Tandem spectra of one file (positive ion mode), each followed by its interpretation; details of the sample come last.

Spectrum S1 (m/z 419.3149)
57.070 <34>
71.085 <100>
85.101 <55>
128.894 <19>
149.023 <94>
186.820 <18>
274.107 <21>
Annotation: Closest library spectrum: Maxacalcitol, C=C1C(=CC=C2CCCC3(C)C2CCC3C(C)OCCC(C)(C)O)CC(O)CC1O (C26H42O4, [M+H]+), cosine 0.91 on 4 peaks; too weak to name it. Formula candidates: C26H43O4+ 0.81. Top candidate: [M+H]+ of C26H42O4. Assuming C26H43O4+: assigned ions: 149.023 C8H5O3+, 85.101 C6H13+, 71.085 C5H11+, 57.070 C4H9+.

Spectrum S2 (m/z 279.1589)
57.070 <22> = C4H9+
149.023 <100> = C8H5O3+ (loss of C8H18O)
Annotation: [M+H]+ of C16H22O4; a weak lead is Dibutyl phthalate, CCCCOC(=O)c1ccccc1C(=O)OCCCC or something close to it. Class: Benzene and substituted derivatives.
Candidates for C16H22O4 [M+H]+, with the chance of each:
  0.55 Dibutyl phthalate, CCCCOC(=O)c1ccccc1C(=O)OCCCC
  0.11 Diisobutyl phthalate, CC(C)COC(=O)c1ccccc1C(=O)OCC(C)C
  0.34 something else

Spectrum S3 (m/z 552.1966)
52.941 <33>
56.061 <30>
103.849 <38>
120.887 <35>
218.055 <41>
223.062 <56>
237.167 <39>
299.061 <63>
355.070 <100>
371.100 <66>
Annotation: Reads as siloxane background ion. This scan alone may not settle the call.

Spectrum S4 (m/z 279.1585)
57.070 <20> = C4H9+
149.023 <100> = C8H5O3+ (loss of C8H18O)
Annotation: [M+H]+ of C16H22O4; a weak lead is Dibutyl phthalate, CCCCOC(=O)c1ccccc1C(=O)OCCCC or something close to it. Class: Benzene and substituted derivatives.
Candidates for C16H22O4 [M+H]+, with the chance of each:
  0.55 Dibutyl phthalate, CCCCOC(=O)c1ccccc1C(=O)OCCCC
  0.11 Diisobutyl phthalate, CC(C)COC(=O)c1ccccc1C(=O)OCC(C)C
  0.34 something else

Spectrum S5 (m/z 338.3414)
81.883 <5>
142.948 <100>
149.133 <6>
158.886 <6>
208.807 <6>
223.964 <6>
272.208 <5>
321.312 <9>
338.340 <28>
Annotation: Tentative composition C22H44NO+. This scan alone may not settle the call. Some main peaks are unassigned, so the spectrum may be mixed.

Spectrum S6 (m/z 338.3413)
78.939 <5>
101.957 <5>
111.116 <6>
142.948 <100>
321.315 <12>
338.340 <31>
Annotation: Tentative composition C22H44NO+. Some main peaks are unassigned, so the spectrum may be mixed.

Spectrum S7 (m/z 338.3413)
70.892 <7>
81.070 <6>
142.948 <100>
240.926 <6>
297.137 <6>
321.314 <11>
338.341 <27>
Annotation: Tentative composition C22H44NO+. Some main peaks are unassigned, so the spectrum may be mixed.

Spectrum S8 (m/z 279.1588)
57.070 <21> = C4H9+
149.023 <100> = C8H5O3+ (loss of C8H18O)
Annotation: [M+H]+ of C16H22O4; a weak lead is Dibutyl phthalate, CCCCOC(=O)c1ccccc1C(=O)OCCCC or something close to it. Class: Benzene and substituted derivatives.
Candidates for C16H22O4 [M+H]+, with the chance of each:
  0.52 Dibutyl phthalate, CCCCOC(=O)c1ccccc1C(=O)OCCCC
  0.15 Diisobutyl phthalate, CC(C)COC(=O)c1ccccc1C(=O)OCC(C)C
  0.33 something else

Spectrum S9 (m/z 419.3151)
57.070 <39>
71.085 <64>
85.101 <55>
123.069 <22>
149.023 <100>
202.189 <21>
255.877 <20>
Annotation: Formula candidates: C26H43O4+ 0.73. Top candidate: [M+H]+ of C26H42O4. Assuming C26H43O4+: fragment formulas: 149.023 C8H5O3+, 85.101 C6H13+, 71.085 C5H11+, 57.070 C4H9+.

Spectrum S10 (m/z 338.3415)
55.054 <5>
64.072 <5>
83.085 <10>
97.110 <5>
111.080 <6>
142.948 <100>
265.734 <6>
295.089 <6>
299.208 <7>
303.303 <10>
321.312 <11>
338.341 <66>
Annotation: Tentative composition C22H44NO+. Some main peaks are unassigned, so the spectrum may be mixed.

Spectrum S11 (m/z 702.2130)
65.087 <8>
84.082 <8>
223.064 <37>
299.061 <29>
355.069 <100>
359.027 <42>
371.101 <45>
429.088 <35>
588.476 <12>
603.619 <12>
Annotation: Reads as siloxane background ion.

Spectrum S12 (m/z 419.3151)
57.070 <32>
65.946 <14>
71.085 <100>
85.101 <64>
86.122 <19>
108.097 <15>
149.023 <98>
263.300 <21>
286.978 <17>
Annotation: Formula candidates: C26H43O4+ 0.68. Top candidate: [M+H]+ of C26H42O4. Assuming C26H43O4+: fragments: 149.023 C8H5O3+, 85.101 C6H13+, 71.085 C5H11+, 57.070 C4H9+.

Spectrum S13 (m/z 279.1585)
57.070 <23> = C4H9+
149.023 <100> = C8H5O3+ (loss of C8H18O)
Annotation: [M+H]+ of C16H22O4; a weak lead is Dibutyl phthalate, CCCCOC(=O)c1ccccc1C(=O)OCCCC or something close to it. Class: Benzene and substituted derivatives.
Candidates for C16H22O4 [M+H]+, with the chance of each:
  0.52 Dibutyl phthalate, CCCCOC(=O)c1ccccc1C(=O)OCCCC
  0.15 Diisobutyl phthalate, CC(C)COC(=O)c1ccccc1C(=O)OCC(C)C
  0.33 something else

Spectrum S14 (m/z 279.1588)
57.070 <25> = C4H9+
149.023 <100> = C8H5O3+ (loss of C8H18O)
Annotation: [M+H]+ of C16H22O4; a weak lead is Dibutyl phthalate, CCCCOC(=O)c1ccccc1C(=O)OCCCC or something close to it. Class: Benzene and substituted derivatives.
Candidates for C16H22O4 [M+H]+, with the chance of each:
  0.52 Dibutyl phthalate, CCCCOC(=O)c1ccccc1C(=O)OCCCC
  0.15 Diisobutyl phthalate, CC(C)COC(=O)c1ccccc1C(=O)OCC(C)C
  0.33 something else

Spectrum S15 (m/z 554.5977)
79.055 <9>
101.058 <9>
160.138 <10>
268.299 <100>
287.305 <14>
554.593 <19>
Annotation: Formula candidates: C35H76N3O+ 0.17.

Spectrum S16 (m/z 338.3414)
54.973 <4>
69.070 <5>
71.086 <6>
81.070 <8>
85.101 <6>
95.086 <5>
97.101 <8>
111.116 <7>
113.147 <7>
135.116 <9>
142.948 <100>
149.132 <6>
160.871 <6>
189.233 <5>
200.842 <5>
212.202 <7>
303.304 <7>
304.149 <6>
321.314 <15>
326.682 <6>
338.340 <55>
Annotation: Tentative composition C22H44NO+. Some main peaks are unassigned, so the spectrum may be mixed.

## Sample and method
Organism or sample type: Homo sapiens
Acquired on: Thermo Q Exactive Orbitrap
Preparation in this study: Monophasic extraction of cell plates with butanol-methanol 1:1; reversed-phase Acquity CSH C18 (100 x 2.1 mm, 1.7 um) on Q Exactive Orbitrap, positive mode.
Strain: CWR22res
Extract: butanol-methanol 1:1
Material: prostate cancer cells
Genotype: empty vector control
Sample metadata: condition: CWR22res_EV
Project: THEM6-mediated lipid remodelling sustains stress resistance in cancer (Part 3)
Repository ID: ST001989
